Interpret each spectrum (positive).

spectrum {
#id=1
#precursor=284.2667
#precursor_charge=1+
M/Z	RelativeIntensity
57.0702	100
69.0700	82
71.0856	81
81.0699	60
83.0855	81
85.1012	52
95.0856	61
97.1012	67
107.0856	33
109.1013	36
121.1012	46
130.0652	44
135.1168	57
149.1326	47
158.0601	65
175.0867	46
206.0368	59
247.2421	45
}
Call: Ion formula probably C18H35O2+. What was isolated is the M+1 isotope of that ion. Confidence 0.70. Retention time: 0.9 min.

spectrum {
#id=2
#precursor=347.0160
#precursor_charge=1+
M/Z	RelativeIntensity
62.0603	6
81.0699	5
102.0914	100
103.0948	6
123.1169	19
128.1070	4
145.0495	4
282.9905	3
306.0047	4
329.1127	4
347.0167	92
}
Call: Fragments with one fitting formula: 123.1169 C9H15+, 102.0914 C5H12NO+, 81.0699 C6H9+, 62.0603 C2H8NO+. Retention time: 1.0 min.

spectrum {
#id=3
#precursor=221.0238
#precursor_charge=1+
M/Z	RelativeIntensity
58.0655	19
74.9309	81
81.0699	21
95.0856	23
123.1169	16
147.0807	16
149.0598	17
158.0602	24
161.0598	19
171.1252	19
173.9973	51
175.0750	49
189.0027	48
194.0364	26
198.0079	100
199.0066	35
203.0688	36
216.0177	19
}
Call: Likely calcium adduct ion: CaC5H12N3O2Cl+. Confidence 0.56. Retention time: 1.0 min.

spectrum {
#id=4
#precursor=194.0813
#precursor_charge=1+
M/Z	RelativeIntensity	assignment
69.0700	8	C5H9+
81.0699	22	C6H9+
109.0648	22	C7H9O+
112.0758	13	C6H10NO+
113.9638	26
122.0964	14	C8H12N+
131.9743	15
135.0441	11	C8H7O2+
136.0393	17	C7H6NO2+
137.0598	60	C8H9O2+
140.0344	12	C6H6NO3+
150.0914	27	C9H12NO+
151.0755	11	C9H11O2+
154.0499	14	C7H8NO3+
154.0862	8
165.0884	8
178.0863	100
179.0701	9
}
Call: The ion is C10H12NO3+. A better scan would help confirm this. Confidence 0.97. Retention time: 1.0 min.

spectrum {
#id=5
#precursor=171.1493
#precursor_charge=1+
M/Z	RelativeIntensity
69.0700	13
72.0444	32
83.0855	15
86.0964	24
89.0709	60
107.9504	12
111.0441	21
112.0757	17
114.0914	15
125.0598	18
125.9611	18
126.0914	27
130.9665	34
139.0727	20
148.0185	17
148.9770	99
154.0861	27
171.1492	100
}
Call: Ion formula probably C9H19N2O+. Retention time: 1.0 min.

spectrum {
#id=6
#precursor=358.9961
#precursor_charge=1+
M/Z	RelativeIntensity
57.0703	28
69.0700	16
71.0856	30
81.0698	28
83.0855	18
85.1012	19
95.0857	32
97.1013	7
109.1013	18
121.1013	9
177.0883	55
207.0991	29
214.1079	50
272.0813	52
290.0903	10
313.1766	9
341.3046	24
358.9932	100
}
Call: Fragments with one fitting formula: 109.1013 C8H13+, 97.1013 C7H13+, 95.0857 C7H11+, 85.1012 C6H13+, 83.0855 C6H11+, 81.0698 C6H9+, 71.0856 C5H11+, 69.0700 C5H9+, 57.0703 C4H9+. Retention time: 1.0 min.

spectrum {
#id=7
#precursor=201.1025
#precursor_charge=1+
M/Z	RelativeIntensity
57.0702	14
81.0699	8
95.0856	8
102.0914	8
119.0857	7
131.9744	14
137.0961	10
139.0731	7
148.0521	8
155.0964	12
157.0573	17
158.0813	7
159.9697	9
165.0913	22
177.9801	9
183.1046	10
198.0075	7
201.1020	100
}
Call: The ion is C12H13N2O+. A better scan would help confirm this. Retention time: 1.0 min.

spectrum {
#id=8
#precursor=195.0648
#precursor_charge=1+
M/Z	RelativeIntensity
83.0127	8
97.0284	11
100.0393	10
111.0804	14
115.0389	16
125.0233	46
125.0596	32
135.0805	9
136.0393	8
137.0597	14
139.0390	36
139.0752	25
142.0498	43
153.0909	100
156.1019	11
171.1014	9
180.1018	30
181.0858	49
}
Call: Ion C10H11O4+, likely [M+H]+ of C10H10O4; structure open. Some main peaks are unassigned, so the spectrum may be mixed. Retention time: 1.0 min.

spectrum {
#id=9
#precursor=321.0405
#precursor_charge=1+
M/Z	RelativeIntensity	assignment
118.0653	8	C8H8N+
130.0656	9	C9H8N+
146.0602	12	C9H8NO+
158.0601	13	C10H8NO+
163.0870	10	C9H11N2O+
163.1117	12	C11H15O+
176.0708	13	C10H10NO2+
181.1225	10
219.0313	10	C11H8ClN2O+
255.0083	12	C11H9Cl2N2O+
255.9908	14
256.0251	8
257.0803	12
273.0196	100	C11H11Cl2N2O2+
279.0436	13
285.0194	67	C12H11Cl2N2O2+
285.1483	12
303.1628	13
}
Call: [M+H]+ of C12H14Cl2N2O4; a weak lead is NC(=O)c1ccc(C(O)C(CO)NC(=O)C(Cl)Cl)cc1 or something close to it. Confidence 0.51. Retention time: 1.0 min.
Chance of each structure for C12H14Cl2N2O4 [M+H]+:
- NC(=O)c1ccc(C(O)C(CO)NC(=O)C(Cl)Cl)cc1, p=41%
- other, p=59%

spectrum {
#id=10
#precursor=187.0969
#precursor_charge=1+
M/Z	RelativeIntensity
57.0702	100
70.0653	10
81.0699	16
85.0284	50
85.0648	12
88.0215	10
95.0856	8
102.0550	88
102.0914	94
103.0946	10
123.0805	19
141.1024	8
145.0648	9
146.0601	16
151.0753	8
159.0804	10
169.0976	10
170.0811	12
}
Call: Ion formula probably C9H15O4+. Some main peaks are unassigned, so the spectrum may be mixed. Retention time: 1.1 min.

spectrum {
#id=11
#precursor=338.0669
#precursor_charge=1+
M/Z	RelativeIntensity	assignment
118.0652	3
130.0652	4
146.0600	6	C9H8NO+
158.0602	10	C10H8NO+
163.0866	5	C9H11N2O+
175.0868	4
176.0707	8	C10H10NO2+
184.1698	8
206.0368	6	C11H9ClNO+
219.0320	7	C11H8ClN2O+
240.9673	3
255.0088	8	C11H9Cl2N2O+
273.0194	100	C11H11Cl2N2O2+
274.0228	7
285.0193	72	C12H11Cl2N2O2+
286.0225	6
303.0298	30	C12H13Cl2N2O3+
}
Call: Ion C12H18Cl2N3O4+, likely [M+NH4]+ of C12H14Cl2N2O4; structure open. Likely class: Benzene and substituted derivatives. Confidence 0.86. Retention time: 1.1 min.
Chance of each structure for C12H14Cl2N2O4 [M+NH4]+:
- NC(=O)c1ccc(C(O)C(CO)NC(=O)C(Cl)Cl)cc1, p=18%
- O=CNc1ccc(C(O)C(CO)NC(=O)C(Cl)Cl)cc1 (in silico), p=12%
- other, p=70%

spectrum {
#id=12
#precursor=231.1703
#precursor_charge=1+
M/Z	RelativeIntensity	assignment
55.0546	6	C4H7+
57.0702	3
72.0808	100	C4H10N+
81.0335	15	C5H5O+
86.0965	5	C5H12N+
102.0554	3
132.1020	6	C6H14NO2+
150.0548	7
151.0726	14
175.0775	4
186.0322	4
186.0938	7
198.9897	5
203.0726	6
203.0863	5
214.0645	4
214.0898	5
231.1727	8	C11H23N2O3+ precursor
}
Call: [M+H]+ of C11H22N2O3; a weak lead is H-Ile-Val-OH, CCC(C)C(N)C(=O)NC(C(=O)O)C(C)C or something close to it. Likely class: Carboxylic acids and derivatives. Confidence 0.58. Retention time: 1.1 min.

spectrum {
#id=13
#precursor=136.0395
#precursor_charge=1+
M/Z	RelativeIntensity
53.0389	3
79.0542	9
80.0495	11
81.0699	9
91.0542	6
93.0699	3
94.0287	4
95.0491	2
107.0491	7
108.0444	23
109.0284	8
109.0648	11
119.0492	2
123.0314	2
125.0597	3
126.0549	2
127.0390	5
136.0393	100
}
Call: The ion is C7H6NO2+. Retention time: 1.1 min.

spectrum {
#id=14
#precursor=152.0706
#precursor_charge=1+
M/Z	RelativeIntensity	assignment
79.0543	7	C6H7+
81.0699	5	C6H9+
83.0491	9	C5H7O+
93.0699	9	C7H9+
107.0491	10	C7H7O+
107.0855	9
110.0601	100	C6H8NO+
111.0441	9	C6H7O2+
111.0803	7
111.9683	7
123.0440	6	C7H7O2+
125.0597	7	C7H9O2+
125.0960	5
134.0601	11	C8H8NO+
135.0441	7	C8H7O2+
135.0804	8
135.0916	16
152.0704	42	C8H10NO2+ precursor
}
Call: Ion C8H10NO2+, likely [M+H]+ of C8H9NO2; structure open. Confidence 0.89. Retention time: 1.1 min.
Chance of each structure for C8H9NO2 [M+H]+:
- Acetaminophen, CC(=O)Nc1ccc(O)cc1, p=26%
- 3-Acetamidophenol, CC(=O)Nc1cccc(O)c1, p=4%
- other, p=70%

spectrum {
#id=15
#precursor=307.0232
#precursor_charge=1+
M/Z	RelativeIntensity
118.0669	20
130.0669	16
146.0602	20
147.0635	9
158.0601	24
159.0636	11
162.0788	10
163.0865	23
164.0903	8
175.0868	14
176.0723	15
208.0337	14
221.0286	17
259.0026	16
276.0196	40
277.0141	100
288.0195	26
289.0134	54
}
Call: Likely metal adduct ion. Confidence 0.56. Retention time: 1.1 min.

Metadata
Source: Alternaria
Acquired on: Q Exactive
Preparation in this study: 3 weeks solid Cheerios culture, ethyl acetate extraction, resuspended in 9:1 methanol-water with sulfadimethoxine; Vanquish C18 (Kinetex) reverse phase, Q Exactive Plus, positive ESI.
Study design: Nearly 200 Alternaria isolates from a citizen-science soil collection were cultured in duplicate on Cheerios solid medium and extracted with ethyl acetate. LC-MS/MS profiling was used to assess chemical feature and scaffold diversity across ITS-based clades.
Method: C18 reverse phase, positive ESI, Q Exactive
Time: 3 weeks
Extract: ethyl acetate
Material: fungal culture extract
Project: Chemical and Genetic Fungal Diversity
